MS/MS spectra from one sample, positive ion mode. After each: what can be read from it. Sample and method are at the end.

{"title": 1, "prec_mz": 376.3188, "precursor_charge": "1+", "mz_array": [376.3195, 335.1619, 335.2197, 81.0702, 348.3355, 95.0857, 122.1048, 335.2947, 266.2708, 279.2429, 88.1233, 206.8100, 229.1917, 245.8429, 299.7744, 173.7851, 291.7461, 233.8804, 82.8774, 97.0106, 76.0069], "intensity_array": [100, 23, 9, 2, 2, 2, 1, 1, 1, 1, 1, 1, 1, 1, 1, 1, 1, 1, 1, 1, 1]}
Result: By mass alone: 95.0857 C7H11+, 81.0702 C6H9+. Observed at 5.7 min.

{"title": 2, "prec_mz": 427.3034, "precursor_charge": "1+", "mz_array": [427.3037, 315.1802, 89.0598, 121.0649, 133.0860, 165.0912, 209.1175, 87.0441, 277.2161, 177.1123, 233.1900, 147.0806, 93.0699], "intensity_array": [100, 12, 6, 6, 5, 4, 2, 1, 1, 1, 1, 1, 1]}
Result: [M+H]+ of C24H42O6; best candidate, uncertain: CC(C)(C)CC(C)(C)c1ccc(OCCOCCOCCOCCOCCO)cc1. Class: Benzene and substituted derivatives. (p = 0.65). Observed at 5.7 min.
Ranked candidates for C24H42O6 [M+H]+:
  65% CC(C)(C)CC(C)(C)c1ccc(OCCOCCOCCOCCOCCO)cc1
  4% CCCCCC(C)(C)c1ccc(OCCOCCOCCOCCOCCO)cc1
  31% other
Peak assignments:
  87.0441 = C4H7O2+
  93.0699 = C7H9+
  121.0649 = C8H9O+
  147.0806 = C10H11O+
  165.0912 = C10H13O2+
  209.1175 = C12H17O3+
  233.1900 = C16H25O+
  277.2161 = C18H29O2+
  315.1802 = C16H27O6+
  427.3037 = C24H43O6+ precursor

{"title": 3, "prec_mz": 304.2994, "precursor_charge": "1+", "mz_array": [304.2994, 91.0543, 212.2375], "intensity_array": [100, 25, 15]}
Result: [M]+ of C21H38N: Benzododecinium, CCCCCCCCCCCC[N+](C)(C)Cc1ccccc1, or an isomer much like it. Class: Benzene and substituted derivatives. (p = 0.97). Observed at 5.1 min.
Ranked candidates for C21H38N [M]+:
  97% Benzododecinium, CCCCCCCCCCCC[N+](C)(C)Cc1ccccc1
  3% other
Peak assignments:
  91.0543 = C7H7+
  212.2375 = C14H30N+ (C7H8 lost)
  304.2994 = C21H38N+ precursor

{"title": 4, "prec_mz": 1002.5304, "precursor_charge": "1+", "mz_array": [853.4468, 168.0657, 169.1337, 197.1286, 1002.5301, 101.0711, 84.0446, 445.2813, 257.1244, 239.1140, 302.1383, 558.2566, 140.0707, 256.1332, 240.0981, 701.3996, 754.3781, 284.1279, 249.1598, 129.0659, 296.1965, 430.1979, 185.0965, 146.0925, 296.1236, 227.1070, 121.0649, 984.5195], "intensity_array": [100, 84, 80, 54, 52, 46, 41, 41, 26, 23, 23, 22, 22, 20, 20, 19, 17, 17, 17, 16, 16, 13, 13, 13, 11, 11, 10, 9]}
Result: By mass alone: 169.1337 C9H17N2O+, 168.0657 C8H10NO3+, 140.0707 C7H10NO2+, 129.0659 C5H9N2O2+, 121.0649 C8H9O+, 101.0711 C4H9N2O+, 84.0446 C4H6NO+. Possible markers: 84.0446 (glutamate or glutamine fragment). Observed at 4.0 min.

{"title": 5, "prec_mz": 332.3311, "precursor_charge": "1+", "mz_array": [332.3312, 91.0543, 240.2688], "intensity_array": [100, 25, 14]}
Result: [M]+ of C23H42N: Benzyl-dimethyl-tetradecylammonium, CCCCCCCCCCCCCC[N+](C)(C)Cc1ccccc1, or an isomer much like it. Class: Benzene and substituted derivatives. (p = 0.97). Observed at 5.3 min.
Ranked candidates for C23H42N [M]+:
  97% Benzyl-dimethyl-tetradecylammonium, CCCCCCCCCCCCCC[N+](C)(C)Cc1ccccc1
  3% other
Peak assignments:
  91.0543 = C7H7+
  240.2688 = C16H34N+ (C7H8 lost)
  332.3312 = C23H42N+ precursor

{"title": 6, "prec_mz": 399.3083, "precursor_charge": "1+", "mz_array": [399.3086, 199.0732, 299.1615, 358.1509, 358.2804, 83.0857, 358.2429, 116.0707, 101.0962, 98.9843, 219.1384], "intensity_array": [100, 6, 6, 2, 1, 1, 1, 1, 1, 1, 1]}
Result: By mass alone: 116.0707 C5H10NO2+, 101.0962 C6H13O+, 83.0857 C6H11+. Observed at 5.6 min.

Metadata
Organism or sample type: Methylobacter tundripaludum
Acquired on: Q-Exactive
Preparation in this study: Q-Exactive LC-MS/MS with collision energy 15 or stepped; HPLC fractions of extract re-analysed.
Sample metadata: method: stepped collision energy
Study: Methylobacter Natural Product Discovery
